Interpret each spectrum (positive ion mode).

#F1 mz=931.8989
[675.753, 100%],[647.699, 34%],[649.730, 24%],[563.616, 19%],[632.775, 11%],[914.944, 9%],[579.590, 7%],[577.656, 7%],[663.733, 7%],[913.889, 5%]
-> Best ion formula, uncertain: C61H119O5+. tR 4492 s.

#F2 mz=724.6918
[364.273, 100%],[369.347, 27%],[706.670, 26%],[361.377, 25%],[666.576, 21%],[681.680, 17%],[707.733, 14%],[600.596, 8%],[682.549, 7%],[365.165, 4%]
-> Best ion formula, uncertain: C49H90NO2+. tR 4501 s.

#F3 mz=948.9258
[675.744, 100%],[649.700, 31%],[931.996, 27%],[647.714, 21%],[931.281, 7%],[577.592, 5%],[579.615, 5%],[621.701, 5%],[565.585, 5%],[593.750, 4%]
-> Best ion formula, uncertain: C61H122NO5+. A better scan would help confirm this. tR 4483 s.

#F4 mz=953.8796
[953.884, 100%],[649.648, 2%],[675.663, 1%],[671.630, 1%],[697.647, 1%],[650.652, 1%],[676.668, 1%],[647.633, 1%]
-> Best ion formula, uncertain: C61H118NaO5+. Confidence 0.50. tR 4487 s.
Peak formulas, by exact mass: m/z 647.633 C43H83O3+; m/z 649.648 C43H85O3+; m/z 697.647 C45H86NaO3+; m/z 953.884 C61H118NaO5+ (precursor)

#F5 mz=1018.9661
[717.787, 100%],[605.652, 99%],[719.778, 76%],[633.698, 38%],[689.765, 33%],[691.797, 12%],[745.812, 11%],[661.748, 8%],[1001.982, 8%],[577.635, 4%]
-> Best ion formula, uncertain: C65H128NO6+. tR 4494 s.

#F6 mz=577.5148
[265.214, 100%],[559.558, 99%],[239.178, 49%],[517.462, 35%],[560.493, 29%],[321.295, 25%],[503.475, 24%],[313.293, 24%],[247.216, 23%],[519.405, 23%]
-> Ion formula C37H69O4+; adduct and structure open. A better scan would help confirm this. tR 4496 s.

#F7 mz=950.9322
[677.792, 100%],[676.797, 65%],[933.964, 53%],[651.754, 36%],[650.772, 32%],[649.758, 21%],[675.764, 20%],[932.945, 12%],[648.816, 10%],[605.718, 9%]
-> Best ion formula, uncertain: C61H122NO5+. What was isolated is the M+2 isotope of that ion. tR 4486 s.

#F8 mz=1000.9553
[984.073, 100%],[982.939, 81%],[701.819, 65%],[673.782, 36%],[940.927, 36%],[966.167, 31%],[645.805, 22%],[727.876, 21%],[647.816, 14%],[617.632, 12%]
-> Best ion formula, uncertain: C65H126NO5+. tR 4479 s.

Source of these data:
Sample origin: Homo sapiens
Acquired on: LTQ Orbitrap Velos
Preparation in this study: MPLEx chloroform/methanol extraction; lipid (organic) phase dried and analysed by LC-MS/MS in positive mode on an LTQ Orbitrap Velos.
This injection: time: 3 hours; material: Calu-3 2B4 cells; treatment: MERS-CoV expressing RFP infection; method: lipidomics, positive mode
Dataset: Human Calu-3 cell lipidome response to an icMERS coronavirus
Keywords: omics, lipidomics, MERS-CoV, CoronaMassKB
